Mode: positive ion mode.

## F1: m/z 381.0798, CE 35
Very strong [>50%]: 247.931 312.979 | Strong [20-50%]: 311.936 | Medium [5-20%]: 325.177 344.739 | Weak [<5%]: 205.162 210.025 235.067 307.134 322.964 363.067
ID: Reads as inorganic or metal-containing ion. Confidence 0.65. Retention time: 354 s.

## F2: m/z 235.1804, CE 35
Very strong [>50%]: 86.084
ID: Tentative composition C14H23N2O+. Confidence 0.60. Retention time: 356 s.

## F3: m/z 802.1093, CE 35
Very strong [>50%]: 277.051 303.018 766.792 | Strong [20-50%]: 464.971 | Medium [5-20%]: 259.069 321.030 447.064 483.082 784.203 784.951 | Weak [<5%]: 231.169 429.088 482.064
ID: Main product ions: 321.030 C7H13O14+, 303.018 C7H11O13+, 277.051 C17H9O4+. Tentative composition C34H28NO22+. Confidence 0.65. Retention time: 1167 s.
Possible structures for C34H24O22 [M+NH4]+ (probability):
  Pedunculagin, O=C1OCC2OC(O)C3OC(=O)c4cc(O)c(O)c(O)c4-c4c(cc(O)c(O)c4O)C(=O)OC3C2OC(=O)c2cc(O)c(O)c(O)c2-c2c1cc(O)c(O)c2O 38%
  none of these 62%

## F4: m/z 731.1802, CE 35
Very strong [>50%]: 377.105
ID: Tentative composition C32H36NaO18+. Confidence 0.52. Retention time: 1455 s.

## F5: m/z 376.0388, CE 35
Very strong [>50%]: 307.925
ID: Tentative composition C15H17Cl3N3O2+. A better scan would help confirm this. Much of the strong signal is not assigned to this ion. Retention time: 1579 s.

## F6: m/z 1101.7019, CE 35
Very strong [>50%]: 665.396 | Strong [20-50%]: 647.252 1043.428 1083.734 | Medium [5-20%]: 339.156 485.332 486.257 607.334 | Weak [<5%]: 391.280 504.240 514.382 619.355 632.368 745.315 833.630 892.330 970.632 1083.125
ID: Tentatively Aureobasidin A, CCC(C)C1NC(=O)C2CCCN2C(=O)C(Cc2ccccc2)N(C)C(=O)C(Cc2ccccc2)NC(=O)C(C(C)C)N(C)C(=O)C(C(C)CC)OC(=O)C(C(C)(C)O)N(C)C(=O)C(CC(C)C)NC(=O)C(C(C)C)N(C)C1=O or a related isomer (C60H92N8O11, [M+H]+). Confidence 0.57. Retention time: 3293 s.
Possible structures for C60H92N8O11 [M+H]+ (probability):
  Aureobasidin A, CCC(C)C1NC(=O)C2CCCN2C(=O)C(Cc2ccccc2)N(C)C(=O)C(Cc2ccccc2)NC(=O)C(C(C)C)N(C)C(=O)C(C(C)CC)OC(=O)C(C(C)(C)O)N(C)C(=O)C(CC(C)C)NC(=O)C(C(C)C)N(C)C1=O 57%
  CCC(C)C1OC(=O)C(C(C)(C)O)N(C)C(=O)C(CC(C)C)NC(=O)C(C(C)C)N(C)C(=O)C(CC(C)C)NC(=O)C2CCCN2C(=O)C(Cc2ccccc2)N(C)C(=O)C(Cc2ccccc2)NC(=O)C(C(C)C)N(C)C1=O 11%
  CCC(C)C1NC(=O)C2CCCN2C(=O)C(Cc2ccccc2)N(C)C(=O)C(Cc2ccccc2)NC(=O)C(C(C)C)N(C)C(=O)C(C(C)CC)OC(=O)C(C(O)CC)N(C)C(=O)C(CC(C)C)NC(=O)C(C(C)C)N(C)C1=O 6%
  CCC(C)C1N=C(O)C2CCCN2C(=O)C(C(O)c2ccccc2)N(C)C(=O)C(Cc2ccccc2)N=C(O)C(C(C)C)N(C)C(=O)C(C(C)CC)OC(=O)C(C(C)C)N(C)C(=O)C(CC(C)C)N=C(O)C(C(C)C)N(C)C1=O 4%
  none of these 22%

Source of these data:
Organism listed for the study: Eucalyptus camaldulensis
Instrument: LTQ-FT (Thermo Fisher Scientific)
This injection: organism: Eucalyptus camaldulensis; tissue: leaf; isolate: KDRI2022_SE32_EC0001
Project: Eucalyptus camaldulensis leaf metabolite analysis
